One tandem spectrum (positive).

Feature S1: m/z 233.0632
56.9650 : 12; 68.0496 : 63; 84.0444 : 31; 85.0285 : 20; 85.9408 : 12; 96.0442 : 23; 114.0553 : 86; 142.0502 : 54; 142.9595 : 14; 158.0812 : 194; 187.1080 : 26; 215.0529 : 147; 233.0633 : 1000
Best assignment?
Best ion formula, uncertain: C7H14NaO7+. This ion alone may not settle the call. Elutes at 93 s.

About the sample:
Sample origin: Camellia sinensis
MS platform: Thermo Q-Exactive Focus
Treatment: Qingzhuan brick tea
Time: 2 years storage
Factory: Hubei Zhaoliqiao Tea Factory Co. Ltd
Material: dark tea leaves
Study: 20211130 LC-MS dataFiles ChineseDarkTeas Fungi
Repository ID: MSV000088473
